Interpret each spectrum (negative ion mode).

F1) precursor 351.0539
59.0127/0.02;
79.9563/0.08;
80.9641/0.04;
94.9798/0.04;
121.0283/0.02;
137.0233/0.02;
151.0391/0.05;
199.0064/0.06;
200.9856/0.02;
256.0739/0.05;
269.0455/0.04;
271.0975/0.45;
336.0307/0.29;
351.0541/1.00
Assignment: Ion C16H15O7S-, likely [M-H]- of C16H16O7S; structure open. Retention 0.5 min. Collision energy 30.

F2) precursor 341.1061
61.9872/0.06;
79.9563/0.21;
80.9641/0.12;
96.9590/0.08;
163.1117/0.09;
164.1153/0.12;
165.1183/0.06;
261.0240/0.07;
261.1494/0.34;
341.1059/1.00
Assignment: The ion is C16H21O6S-. The spectrum may be mixed. Retention 0.5 min. Collision energy 30.

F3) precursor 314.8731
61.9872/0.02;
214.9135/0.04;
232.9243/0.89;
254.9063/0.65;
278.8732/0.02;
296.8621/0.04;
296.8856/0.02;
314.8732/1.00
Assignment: Reads as inorganic or metal-containing ion. The spectrum may be mixed. Retention 0.2 min. Collision energy 30.

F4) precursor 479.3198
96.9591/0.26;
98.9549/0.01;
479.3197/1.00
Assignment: Tentative composition C28H47O4S-. Class: Steroids and steroid derivatives. Retention 0.4 min. Collision energy 30.
Peak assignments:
- 96.9591 HO4S-
- 479.3197 C28H47O4S- precursor
Chance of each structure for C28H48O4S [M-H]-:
- CC(C)C(C)CCC(C)C1CCC2C3CC=C4CC(OS(=O)(=O)O)CCC4(C)C3CCC12C, p=0.11
- none of these, p=0.89

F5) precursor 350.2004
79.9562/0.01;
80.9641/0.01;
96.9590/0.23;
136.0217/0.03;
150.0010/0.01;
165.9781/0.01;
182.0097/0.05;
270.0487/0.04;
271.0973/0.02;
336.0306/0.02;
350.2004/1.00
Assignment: Tentative composition C16H32NO5S-. Retention 0.5 min. Collision energy 30.
Peak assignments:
- 96.9590 HO4S-
- 136.0217 C7H6NS-
- 350.2004 C16H32NO5S- precursor

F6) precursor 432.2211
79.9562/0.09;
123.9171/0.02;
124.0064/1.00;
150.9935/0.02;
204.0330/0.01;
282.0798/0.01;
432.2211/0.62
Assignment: Formula candidates: C24H34NO4S- 0.90. The first would be C24H35NO4S as [M-H]-. Retention 0.5 min. Collision energy 30.

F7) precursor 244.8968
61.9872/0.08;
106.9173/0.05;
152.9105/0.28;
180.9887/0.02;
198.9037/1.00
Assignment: Reads as inorganic or metal-containing ion. Retention 0.3 min. Collision energy 30.

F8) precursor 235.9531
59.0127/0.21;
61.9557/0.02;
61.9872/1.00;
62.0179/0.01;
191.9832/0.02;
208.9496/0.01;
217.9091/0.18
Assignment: Formula candidates: C7H4Cl2NO4- 0.10. Retention 0.1 min. Collision energy 30.

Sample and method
Species: Mus musculus
MS platform: Thermo Q Exactive HF-X Orbitrap
Study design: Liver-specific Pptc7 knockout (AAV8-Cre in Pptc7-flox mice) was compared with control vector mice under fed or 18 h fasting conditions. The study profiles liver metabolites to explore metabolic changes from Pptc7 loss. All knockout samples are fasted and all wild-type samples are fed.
Preparation in this study: Liver cryo-homogenized, 30 mg extracted with acetonitrile/methanol/water (4/4/2), dried; HILIC (ZIC-HILIC) LC-MS on Q Exactive HF-X, positive and negative modes.
Treatment: fed (control)
Extract: acetonitrile/methanol/water 4/4/2
Method: HILIC negative mode
Material: Liver
Genotype: wild type
Title: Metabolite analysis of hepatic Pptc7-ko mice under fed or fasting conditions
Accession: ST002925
